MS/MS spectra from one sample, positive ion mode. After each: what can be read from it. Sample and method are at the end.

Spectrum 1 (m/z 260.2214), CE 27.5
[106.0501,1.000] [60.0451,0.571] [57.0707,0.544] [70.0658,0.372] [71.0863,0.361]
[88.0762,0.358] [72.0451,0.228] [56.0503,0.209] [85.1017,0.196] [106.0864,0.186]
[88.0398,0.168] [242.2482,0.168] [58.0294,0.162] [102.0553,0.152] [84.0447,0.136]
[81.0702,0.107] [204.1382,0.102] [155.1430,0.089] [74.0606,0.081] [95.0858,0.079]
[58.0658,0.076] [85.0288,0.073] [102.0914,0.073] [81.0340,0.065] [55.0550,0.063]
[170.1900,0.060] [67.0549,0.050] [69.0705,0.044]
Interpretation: Likely formula C14H29NO3 ([M+H]+, ion C14H30NO3+).
Assigned peaks: 170.1900: C11H24N+ (C3H6O3 lost); 155.1430: C10H19O+; 106.0864: C4H12NO2+; 106.0501: C3H8NO3+; 102.0914: C5H12NO+; 102.0553: C4H8NO2+; 95.0858: C7H11+; 88.0762: C4H10NO+; 88.0398: C3H6NO2+; 85.1017: C6H13+; 85.0288: C4H5O2+; 84.0447: C4H6NO+; 81.0702: C6H9+; 81.0340: C5H5O+; 74.0606: C3H8NO+; 72.0451: C3H6NO+; 71.0863: C5H11+; 70.0658: C4H8N+; 69.0705: C5H9+; 67.0549: C5H7+; 60.0451: C2H6NO+; 58.0658: C3H8N+; 58.0294: C2H4NO+; 57.0707: C4H9+; 56.0503: C3H6N+; 55.0550: C4H7+

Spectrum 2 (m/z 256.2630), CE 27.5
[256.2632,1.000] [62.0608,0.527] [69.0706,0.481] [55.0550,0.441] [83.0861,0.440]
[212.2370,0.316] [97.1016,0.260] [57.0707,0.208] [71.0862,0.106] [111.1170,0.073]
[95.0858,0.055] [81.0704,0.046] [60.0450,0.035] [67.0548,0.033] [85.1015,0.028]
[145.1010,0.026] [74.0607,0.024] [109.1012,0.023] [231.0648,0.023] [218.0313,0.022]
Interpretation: Likely formula C16H33NO ([M+H]+, ion C16H34NO+).
Assigned peaks: 256.2632: C16H34NO+ (precursor); 212.2370: C14H30N+ (C2H4O lost); 111.1170: C8H15+; 109.1012: C8H13+; 97.1016: C7H13+; 95.0858: C7H11+; 85.1015: C6H13+; 83.0861: C6H11+; 81.0704: C6H9+; 74.0607: C3H8NO+; 71.0862: C5H11+; 69.0706: C5H9+; 67.0548: C5H7+; 62.0608: C2H8NO+; 60.0450: C2H6NO+; 57.0707: C4H9+; 55.0550: C4H7+
Structure candidates for C16H33NO [M+H]+, most likely first: 0.08 2-(tetradec-1-enylamino)ethanol, CCCCCCCCCCCCC=CNCCO; 0.05 1-(tetradec-1-enylamino)ethanol, CCCCCCCCCCCCC=CNC(C)O; 0.87 none of these

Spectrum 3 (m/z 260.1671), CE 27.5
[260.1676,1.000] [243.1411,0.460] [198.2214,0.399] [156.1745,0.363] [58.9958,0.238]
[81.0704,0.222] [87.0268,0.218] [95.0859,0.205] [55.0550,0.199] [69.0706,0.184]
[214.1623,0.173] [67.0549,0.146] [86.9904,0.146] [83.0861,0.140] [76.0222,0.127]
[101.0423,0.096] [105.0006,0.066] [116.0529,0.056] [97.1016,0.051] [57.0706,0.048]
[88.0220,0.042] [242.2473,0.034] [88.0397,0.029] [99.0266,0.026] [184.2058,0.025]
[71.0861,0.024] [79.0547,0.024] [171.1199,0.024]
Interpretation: Tentatively 2-nonyl-1,3-thiazolidine-4-carboxylic acid, CCCCCCCCCC1NC(C(=O)O)CS1 (C13H25NO2S, [M+H]+).
Assigned peaks: 260.1676: C13H26NO2S+ (precursor); 243.1411: C13H23O2S+ (NH3 lost); 214.1623: C12H24NS+ (CH2O2 lost); 184.2058: C12H26N+ (CO2S lost); 171.1199: C10H19S+ (C3H7NO2 lost); 156.1745: C10H22N+; 116.0529: C5H10NS+; 105.0006: C3H5O2S+; 101.0423: C5H9S+; 99.0266: C5H7S+; 97.1016: C7H13+; 95.0859: C7H11+; 88.0397: C3H6NO2+; 88.0220: C3H6NS+; 87.0268: C4H7S+; 86.9904: C3H3OS+; 83.0861: C6H11+; 81.0704: C6H9+; 79.0547: C6H7+; 76.0222: C2H6NS+; 71.0861: C5H11+; 69.0706: C5H9+; 67.0549: C5H7+; 58.9958: C2H3S+; 57.0706: C4H9+; 55.0550: C4H7+
Structure candidates for C13H25NO2S [M+H]+, most likely first: 0.56 2-nonyl-1,3-thiazolidine-4-carboxylic acid, CCCCCCCCCC1NC(C(=O)O)CS1; 0.44 none of these

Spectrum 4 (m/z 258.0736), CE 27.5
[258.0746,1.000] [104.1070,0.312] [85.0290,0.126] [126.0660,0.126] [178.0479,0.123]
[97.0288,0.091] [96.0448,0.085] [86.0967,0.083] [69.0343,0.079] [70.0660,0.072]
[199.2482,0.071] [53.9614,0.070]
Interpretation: By mass alone: 126.0660 C5H8N3O+, 104.1070 C5H14NO+, 97.0288 C5H5O2+, 96.0448 C5H6NO+, 86.0967 C5H12N+, 85.0290 C4H5O2+, 69.0343 C4H5O+. Commonly read as 104.1070 (choline), 86.0967 (leucine or isoleucine immonium), though other structures fit. No formula scored well. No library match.

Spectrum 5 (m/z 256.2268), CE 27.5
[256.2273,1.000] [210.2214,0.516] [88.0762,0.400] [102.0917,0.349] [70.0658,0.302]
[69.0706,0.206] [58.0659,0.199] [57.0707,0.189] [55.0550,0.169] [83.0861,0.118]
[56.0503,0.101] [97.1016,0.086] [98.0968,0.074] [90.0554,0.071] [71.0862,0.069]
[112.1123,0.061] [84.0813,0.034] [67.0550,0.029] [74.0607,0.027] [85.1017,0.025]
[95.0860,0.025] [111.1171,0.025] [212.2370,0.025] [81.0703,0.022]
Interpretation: Likely formula C15H29NO2 ([M+H]+, ion C15H30NO2+).
Assigned peaks: 256.2273: C15H30NO2+ (precursor); 212.2370: C14H30N+ (CO2 lost); 210.2214: C14H28N+ (CH2O2 lost); 112.1123: C7H14N+; 111.1171: C8H15+; 102.0917: C5H12NO+; 98.0968: C6H12N+; 97.1016: C7H13+; 95.0860: C7H11+; 90.0554: C3H8NO2+; 88.0762: C4H10NO+; 85.1017: C6H13+; 84.0813: C5H10N+; 83.0861: C6H11+; 81.0703: C6H9+; 74.0607: C3H8NO+; 71.0862: C5H11+; 70.0658: C4H8N+; 69.0706: C5H9+; 67.0550: C5H7+; 58.0659: C3H8N+; 57.0707: C4H9+; 56.0503: C3H6N+; 55.0550: C4H7+

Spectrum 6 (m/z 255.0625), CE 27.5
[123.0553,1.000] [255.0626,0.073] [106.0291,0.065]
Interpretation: By mass alone: 123.0553 C6H7N2O+. Candidate ion formulas, none certain: C11H7N6O2+ (score 0.18, explains 88%). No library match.

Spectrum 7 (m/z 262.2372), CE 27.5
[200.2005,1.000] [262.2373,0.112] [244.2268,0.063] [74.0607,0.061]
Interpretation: Tentatively 2-[2-(2-hydroxyethoxy)ethyl-octylamino]ethanol, CCCCCCCCN(CCO)CCOCCO (C14H31NO3, [M+H]+). Likely class: Organonitrogen compounds.
Assigned peaks: 262.2373: C14H32NO3+ (precursor); 244.2268: C14H30NO2+ (H2O lost); 200.2005: C12H26NO+ (C2H6O2 lost); 74.0607: C3H8NO+
Structure candidates for C14H31NO3 [M+H]+, most likely first: 0.57 2-[2-(2-hydroxyethoxy)ethyl-octylamino]ethanol, CCCCCCCCN(CCO)CCOCCO; 0.43 none of these

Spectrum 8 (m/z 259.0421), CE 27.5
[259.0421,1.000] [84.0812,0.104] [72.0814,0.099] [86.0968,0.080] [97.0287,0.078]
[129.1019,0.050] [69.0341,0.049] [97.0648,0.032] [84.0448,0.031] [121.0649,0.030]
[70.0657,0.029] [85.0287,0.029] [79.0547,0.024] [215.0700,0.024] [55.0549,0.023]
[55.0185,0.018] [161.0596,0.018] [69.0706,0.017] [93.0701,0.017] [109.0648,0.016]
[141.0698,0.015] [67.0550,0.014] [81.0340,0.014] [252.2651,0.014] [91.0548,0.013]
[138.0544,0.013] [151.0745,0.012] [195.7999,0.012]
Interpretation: By mass alone: 141.0698 C11H9+, 121.0649 C8H9O+, 97.0287 C5H5O2+, 91.0548 C7H7+, 85.0287 C4H5O2+, 81.0340 C5H5O+, 79.0547 C6H7+, 69.0341 C4H5O+, 55.0549 C4H7+, 55.0185 C3H3O+. No formula scored well. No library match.

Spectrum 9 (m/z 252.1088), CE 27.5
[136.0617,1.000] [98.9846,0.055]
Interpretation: Tentatively Deoxyadenosine, Nc1ncnc2c1ncn2C1CC(O)C(CO)O1 (C10H13N5O3, [M+H]+).
Assigned peaks: 136.0617: C5H6N5+
Structure candidates for C10H13N5O3 [M+H]+, most likely first: 0.55 Deoxyadenosine, Nc1ncnc2c1ncn2C1CC(O)C(CO)O1; 0.05 5'-deoxyadenosine, CC1OC(n2cnc3c(N)ncnc32)C(O)C1O; 0.40 none of these

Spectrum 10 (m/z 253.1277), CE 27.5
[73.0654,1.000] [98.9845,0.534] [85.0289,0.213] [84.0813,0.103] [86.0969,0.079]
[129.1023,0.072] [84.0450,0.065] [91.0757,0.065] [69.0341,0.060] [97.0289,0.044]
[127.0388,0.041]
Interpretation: Neutral losses: C6H12O6 to 73.0654. By mass alone: 129.1023 C6H13N2O+, 91.0757 C4H11O2+, 86.0969 C5H12N+, 85.0289 C4H5O2+, 84.0813 C5H10N+, 84.0450 C4H6NO+, 73.0654 C4H9O+, 69.0341 C4H5O+. No formula scored well. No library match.

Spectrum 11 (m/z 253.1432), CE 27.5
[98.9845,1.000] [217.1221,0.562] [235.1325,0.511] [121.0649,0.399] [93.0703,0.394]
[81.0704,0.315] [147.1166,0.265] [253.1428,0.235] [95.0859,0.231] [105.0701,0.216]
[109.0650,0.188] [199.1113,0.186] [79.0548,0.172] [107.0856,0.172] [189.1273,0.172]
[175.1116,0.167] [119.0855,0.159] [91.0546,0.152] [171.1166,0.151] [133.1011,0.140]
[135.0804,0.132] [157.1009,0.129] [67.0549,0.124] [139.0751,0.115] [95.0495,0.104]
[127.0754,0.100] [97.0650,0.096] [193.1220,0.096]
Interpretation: Ion formula C14H21O4+; adduct and structure open.
Assigned peaks: 253.1428: C14H21O4+ (precursor); 235.1325: C14H19O3+ (H2O lost); 217.1221: C14H17O2+ (2 H2O lost); 199.1113: C14H15O+ (3 H2O lost); 193.1220: C12H17O2+ (C2H4O2 lost); 189.1273: C13H17O+ (CH2O2 + H2O lost); 175.1116: C12H15O+ (C2H6O3 lost); 171.1166: C13H15+ (CH6O4 lost); 157.1009: C12H13+ (C2H8O4 lost); 147.1166: C11H15+; 139.0751: C8H11O2+; 135.0804: C9H11O+; 133.1011: C10H13+; 127.0754: C7H11O2+; 121.0649: C8H9O+; 119.0855: C9H11+; 109.0650: C7H9O+; 107.0856: C8H11+; 105.0701: C8H9+; 97.0650: C6H9O+; 95.0859: C7H11+; 95.0495: C6H7O+; 93.0703: C7H9+; 91.0546: C7H7+; 81.0704: C6H9+; 79.0548: C6H7+; 67.0549: C5H7+

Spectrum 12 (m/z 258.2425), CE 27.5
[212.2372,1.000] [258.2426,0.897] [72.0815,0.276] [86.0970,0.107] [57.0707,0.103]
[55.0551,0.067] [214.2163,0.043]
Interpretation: Tentatively 2-aminopentadecanoic acid, CCCCCCCCCCCCCC(N)C(=O)O or a related isomer (C15H31NO2, [M+H]+).
Assigned peaks: 258.2426: C15H32NO2+ (precursor); 214.2163: C13H28NO+ (C2H4O lost); 212.2372: C14H30N+ (CH2O2 lost); 86.0970: C5H12N+; 72.0815: C4H10N+; 57.0707: C4H9+; 55.0551: C4H7+
Structure candidates for C15H31NO2 [M+H]+, most likely first: 0.51 2-aminopentadecanoic acid, CCCCCCCCCCCCCC(N)C(=O)O; 0.05 2-amino-13-methyltetradecanoic acid, CC(C)CCCCCCCCCCC(N)C(=O)O; 0.44 none of these

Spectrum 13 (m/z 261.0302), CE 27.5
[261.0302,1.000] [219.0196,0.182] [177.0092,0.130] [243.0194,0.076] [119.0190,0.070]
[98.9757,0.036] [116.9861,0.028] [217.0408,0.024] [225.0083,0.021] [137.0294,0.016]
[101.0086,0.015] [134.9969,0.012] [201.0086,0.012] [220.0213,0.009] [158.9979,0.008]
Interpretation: Neutral losses: H2O to 243.0194, C2H2O to 219.0196, CO2 to 217.0408. Candidate ion formulas, none certain: C10H10N2NaO3S+ (score 0.13, explains 64%); C5H14N2O6PS+ (score 0.10, explains 47%). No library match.

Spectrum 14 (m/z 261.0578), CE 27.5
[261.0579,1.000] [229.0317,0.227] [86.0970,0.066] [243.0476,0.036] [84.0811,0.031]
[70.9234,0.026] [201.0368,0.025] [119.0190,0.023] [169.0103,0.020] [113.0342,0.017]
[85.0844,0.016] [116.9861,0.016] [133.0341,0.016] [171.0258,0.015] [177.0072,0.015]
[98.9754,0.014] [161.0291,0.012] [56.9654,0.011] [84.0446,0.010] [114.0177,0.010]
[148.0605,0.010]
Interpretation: Neutral losses: H2O to 243.0476, CH4O to 229.0317, C2H4O2 to 201.0368. By mass alone: 113.0342 C4H5N2O2+. No formula scored well. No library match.

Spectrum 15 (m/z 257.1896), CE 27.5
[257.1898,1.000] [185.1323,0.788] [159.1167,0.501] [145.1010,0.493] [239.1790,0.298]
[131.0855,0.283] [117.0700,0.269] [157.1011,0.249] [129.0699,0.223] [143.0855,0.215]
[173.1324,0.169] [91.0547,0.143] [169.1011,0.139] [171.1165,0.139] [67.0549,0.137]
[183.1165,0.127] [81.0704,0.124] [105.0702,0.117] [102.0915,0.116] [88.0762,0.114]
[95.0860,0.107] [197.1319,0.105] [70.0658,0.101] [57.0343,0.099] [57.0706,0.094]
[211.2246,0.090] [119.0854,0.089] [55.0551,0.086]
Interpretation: Neutral losses: H2O to 239.1790. By mass alone: 173.1324 C13H17+, 171.1165 C13H15+, 169.1011 C13H13+, 159.1167 C12H15+, 157.1011 C12H13+, 145.1010 C11H13+, 143.0855 C11H11+, 131.0855 C10H11+, 129.0699 C10H9+, 119.0854 C9H11+, 117.0700 C9H9+, 105.0702 C8H9+, 95.0860 C7H11+, 91.0547 C7H7+, 81.0704 C6H9+, 67.0549 C5H7+, 57.0706 C4H9+. Commonly read as 91.0547 (benzyl or tropylium), though other structures fit. No formula scored well. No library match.

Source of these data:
Species named by the depositors: Coriandrum sativum
Instrument: Q Exactive
Data set: Reference metabolome of Coriandrum sativum, several tissues, redundant spectra removed
